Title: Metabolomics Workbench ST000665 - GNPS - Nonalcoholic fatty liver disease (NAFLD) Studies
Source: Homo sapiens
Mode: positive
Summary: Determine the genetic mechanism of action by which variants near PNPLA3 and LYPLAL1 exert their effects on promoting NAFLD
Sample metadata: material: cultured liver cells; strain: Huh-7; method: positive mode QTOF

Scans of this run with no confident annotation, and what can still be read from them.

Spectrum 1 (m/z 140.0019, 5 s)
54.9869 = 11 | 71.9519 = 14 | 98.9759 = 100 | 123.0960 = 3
Reads as inorganic or metal-containing ion. (p = 0.80)

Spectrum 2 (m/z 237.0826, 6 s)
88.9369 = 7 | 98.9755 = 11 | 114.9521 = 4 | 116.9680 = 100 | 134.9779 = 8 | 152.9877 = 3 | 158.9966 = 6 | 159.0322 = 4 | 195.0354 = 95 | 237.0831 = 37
Reads as calcium adduct ion (CaC8H21O3S+). (p = 0.93)

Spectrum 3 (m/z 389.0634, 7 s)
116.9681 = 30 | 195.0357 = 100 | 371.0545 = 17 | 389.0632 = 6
Possibly a dimer of the ion at 195.0357. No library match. No confident formula. Mass differences fit H2O to 371.0545.

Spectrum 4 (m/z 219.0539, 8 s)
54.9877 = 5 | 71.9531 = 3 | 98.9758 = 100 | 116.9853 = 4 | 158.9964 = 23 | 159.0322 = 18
Reads as metal adduct ion. (p = 0.60)

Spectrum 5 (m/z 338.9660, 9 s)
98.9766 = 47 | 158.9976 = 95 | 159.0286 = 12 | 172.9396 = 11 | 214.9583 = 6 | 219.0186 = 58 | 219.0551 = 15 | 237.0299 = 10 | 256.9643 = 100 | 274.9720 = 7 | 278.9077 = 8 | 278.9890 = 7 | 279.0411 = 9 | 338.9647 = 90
Reads as inorganic or metal-containing ion. (p = 0.80)

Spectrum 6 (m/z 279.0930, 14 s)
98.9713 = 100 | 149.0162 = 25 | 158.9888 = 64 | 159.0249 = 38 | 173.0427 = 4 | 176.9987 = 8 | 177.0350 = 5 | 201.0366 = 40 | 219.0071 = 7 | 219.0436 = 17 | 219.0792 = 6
Best ion formula, uncertain: C18H16OP+. This scan alone may not settle the call. Some main peaks are unassigned, so the spectrum may be mixed.

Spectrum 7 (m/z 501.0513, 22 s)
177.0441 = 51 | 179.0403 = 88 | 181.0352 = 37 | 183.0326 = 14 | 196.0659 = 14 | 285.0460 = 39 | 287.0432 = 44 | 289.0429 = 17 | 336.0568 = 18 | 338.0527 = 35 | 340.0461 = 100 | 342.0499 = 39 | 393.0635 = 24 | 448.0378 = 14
Reads as inorganic or metal-containing ion. This scan alone may not settle the call. (p = 0.55)

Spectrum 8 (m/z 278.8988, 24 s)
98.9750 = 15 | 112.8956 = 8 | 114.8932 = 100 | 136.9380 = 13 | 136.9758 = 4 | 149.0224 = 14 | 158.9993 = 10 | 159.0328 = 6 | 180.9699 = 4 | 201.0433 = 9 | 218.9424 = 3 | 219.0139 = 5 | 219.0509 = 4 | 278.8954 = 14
Reads as inorganic or metal-containing ion. (p = 0.80)

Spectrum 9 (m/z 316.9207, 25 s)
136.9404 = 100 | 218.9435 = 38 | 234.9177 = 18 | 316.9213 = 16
Reads as salt cluster ion (C4H9O8PNaK2+). (p = 0.97)

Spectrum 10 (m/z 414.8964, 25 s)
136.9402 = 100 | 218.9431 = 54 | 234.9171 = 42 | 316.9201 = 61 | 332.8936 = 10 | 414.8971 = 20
Reads as inorganic or metal-containing ion. (p = 0.80)

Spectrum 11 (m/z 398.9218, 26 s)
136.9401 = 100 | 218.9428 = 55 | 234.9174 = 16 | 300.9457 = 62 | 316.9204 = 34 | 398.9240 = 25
Reads as inorganic or metal-containing ion. (p = 0.80)

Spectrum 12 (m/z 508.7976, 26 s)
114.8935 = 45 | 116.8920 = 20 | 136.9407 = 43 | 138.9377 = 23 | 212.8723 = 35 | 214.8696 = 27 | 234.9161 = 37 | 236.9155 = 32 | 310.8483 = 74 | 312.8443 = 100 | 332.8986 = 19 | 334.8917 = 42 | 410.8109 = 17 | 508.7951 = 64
Reads as inorganic or metal-containing ion. (p = 0.80)

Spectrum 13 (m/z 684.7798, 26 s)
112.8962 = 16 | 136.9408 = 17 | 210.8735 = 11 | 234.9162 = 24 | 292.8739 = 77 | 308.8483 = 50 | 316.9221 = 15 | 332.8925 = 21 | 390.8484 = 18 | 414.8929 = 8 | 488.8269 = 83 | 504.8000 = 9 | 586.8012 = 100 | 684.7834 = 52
Reads as inorganic or metal-containing ion. (p = 0.80)

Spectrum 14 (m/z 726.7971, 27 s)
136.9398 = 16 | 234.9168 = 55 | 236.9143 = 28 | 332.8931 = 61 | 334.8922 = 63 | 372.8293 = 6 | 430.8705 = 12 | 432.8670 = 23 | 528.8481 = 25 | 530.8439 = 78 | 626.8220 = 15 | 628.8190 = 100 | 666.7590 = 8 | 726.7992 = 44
Reads as salt cluster ion (C7H13O22P2Na6K2+). (p = 0.54)

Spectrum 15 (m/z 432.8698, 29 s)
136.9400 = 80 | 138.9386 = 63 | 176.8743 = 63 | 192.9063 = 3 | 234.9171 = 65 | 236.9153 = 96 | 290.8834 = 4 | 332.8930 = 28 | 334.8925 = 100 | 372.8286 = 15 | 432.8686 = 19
Reads as inorganic or metal-containing ion. (p = 0.80)

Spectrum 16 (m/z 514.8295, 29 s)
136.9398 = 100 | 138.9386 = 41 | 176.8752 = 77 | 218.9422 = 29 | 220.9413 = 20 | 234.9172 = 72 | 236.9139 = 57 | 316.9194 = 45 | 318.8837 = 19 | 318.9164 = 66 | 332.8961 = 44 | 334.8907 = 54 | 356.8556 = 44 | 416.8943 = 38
Reads as inorganic or metal-containing ion. (p = 0.80)

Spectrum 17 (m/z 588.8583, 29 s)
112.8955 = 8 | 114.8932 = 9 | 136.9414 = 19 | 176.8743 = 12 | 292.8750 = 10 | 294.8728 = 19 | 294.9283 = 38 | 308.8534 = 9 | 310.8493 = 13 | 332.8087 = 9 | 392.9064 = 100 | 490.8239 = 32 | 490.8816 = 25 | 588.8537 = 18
Reads as inorganic or metal-containing ion. (p = 0.80)

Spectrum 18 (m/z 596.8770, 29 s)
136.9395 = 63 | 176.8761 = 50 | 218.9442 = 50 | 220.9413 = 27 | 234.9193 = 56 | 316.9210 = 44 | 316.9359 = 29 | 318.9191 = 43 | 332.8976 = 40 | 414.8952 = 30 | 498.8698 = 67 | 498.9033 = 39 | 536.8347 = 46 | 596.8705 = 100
Reads as inorganic or metal-containing ion. (p = 0.80)

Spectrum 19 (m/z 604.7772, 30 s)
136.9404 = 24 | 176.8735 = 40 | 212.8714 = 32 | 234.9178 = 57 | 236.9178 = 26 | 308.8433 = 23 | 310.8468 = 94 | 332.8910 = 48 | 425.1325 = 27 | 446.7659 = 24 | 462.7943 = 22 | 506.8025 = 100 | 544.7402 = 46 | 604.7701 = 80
Reads as inorganic or metal-containing ion. (p = 0.80)

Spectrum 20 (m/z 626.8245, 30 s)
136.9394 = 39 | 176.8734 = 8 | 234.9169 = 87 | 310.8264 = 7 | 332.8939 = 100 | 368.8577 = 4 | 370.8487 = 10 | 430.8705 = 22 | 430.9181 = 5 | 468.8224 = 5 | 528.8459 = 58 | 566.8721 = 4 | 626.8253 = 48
Reads as inorganic or metal-containing ion. (p = 0.80)

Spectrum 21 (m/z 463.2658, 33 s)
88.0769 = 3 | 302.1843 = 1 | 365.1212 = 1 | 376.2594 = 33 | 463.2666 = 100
Composition C21H44KO8+; not identified further. Another ion of the same compound would help confirm this.

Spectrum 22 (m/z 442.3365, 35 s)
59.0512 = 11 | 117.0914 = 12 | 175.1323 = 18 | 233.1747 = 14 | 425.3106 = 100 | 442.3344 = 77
[M+NH4]+ of C21H44O8; probably PPG (7), CC(O)COC(C)COC(C)COC(C)COC(C)COC(C)COC(C)CO or a near isomer. Likely class: Organooxygen compounds. (p = 0.78).
Structure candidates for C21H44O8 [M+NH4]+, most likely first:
- PPG (7), CC(O)COC(C)COC(C)COC(C)COC(C)COC(C)COC(C)CO 0.41
- CC(O)COCC(C)OCC(C)OCC(C)OCC(C)OCC(C)OCC(C)O 0.07
- OCCCOCCCOCCCOCCCOCCCOCCCOCCCO 0.06
- something else 0.46
Assigned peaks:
- 117.0914 = C6H13O2+
- 175.1323 = C9H19O3+
- 233.1747 = C12H25O4+
- 425.3106 = C21H45O8+ (NH3 lost)
- 442.3344 = precursor

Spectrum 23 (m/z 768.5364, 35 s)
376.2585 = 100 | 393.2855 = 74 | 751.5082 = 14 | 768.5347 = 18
Best ion formula, uncertain: C42H70N7O6+. Another ion of the same compound would help confirm this. (p = 0.65).
Assigned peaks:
- 376.2585 = C21H34N3O3+
- 393.2855 = C21H37N4O3+
- 751.5082 = C42H67N6O6+ (NH3 lost)
- 768.5347 = precursor

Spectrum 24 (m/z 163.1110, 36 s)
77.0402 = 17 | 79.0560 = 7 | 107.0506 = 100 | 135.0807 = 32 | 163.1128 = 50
Composition C11H15O+; not identified further. This scan alone may not settle the call.

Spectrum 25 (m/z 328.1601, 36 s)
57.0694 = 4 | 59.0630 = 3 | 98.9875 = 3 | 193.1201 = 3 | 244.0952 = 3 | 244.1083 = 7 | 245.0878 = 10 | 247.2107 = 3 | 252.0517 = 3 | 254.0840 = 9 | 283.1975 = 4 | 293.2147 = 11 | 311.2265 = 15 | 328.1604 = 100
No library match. No confident formula. Small ions: 57.0694 C4H9+.

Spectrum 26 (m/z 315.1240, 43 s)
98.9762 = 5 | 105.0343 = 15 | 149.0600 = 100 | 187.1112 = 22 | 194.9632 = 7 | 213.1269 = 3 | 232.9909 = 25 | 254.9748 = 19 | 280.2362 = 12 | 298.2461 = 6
[M+H]+ of C18H18O5; a weak lead is Diethylene glycol dibenzoate, O=C(OCCOCCOC(=O)c1ccccc1)c1ccccc1 or something close to it. This scan alone may not settle the call. (p = 0.51).
Structure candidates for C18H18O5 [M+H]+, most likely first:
- Diethylene glycol dibenzoate, O=C(OCCOCCOC(=O)c1ccccc1)c1ccccc1 0.36
- something else 0.64
Assigned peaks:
- 105.0343 = C7H5O+
- 149.0600 = C9H9O2+
- 187.1112 = C13H15O+

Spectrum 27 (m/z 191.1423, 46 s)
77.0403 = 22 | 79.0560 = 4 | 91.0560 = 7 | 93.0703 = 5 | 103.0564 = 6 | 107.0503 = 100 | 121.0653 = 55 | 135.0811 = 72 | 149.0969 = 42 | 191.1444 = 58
Ion C13H19O+, likely [M+H]+ of C13H18O; structure open. This scan alone may not settle the call. (p = 0.80).
Assigned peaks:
- 93.0703 = C7H9+ (C6H10O lost)
- 121.0653 = C8H9O+ (C5H10 lost)
- 135.0811 = C9H11O+ (C4H8 lost)
- 149.0969 = C10H13O+ (C3H6 lost)
- 191.1444 = precursor

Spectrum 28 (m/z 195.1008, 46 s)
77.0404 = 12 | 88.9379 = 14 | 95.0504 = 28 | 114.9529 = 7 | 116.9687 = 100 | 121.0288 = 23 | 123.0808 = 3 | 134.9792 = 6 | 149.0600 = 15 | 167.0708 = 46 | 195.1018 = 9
Composition C11H15O3+; not identified further.

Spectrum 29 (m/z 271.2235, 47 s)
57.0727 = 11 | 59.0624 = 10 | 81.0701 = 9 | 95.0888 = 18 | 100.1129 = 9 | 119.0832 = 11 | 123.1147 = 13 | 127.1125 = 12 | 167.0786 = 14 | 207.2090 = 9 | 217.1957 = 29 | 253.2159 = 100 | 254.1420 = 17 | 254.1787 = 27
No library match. No confident formula.
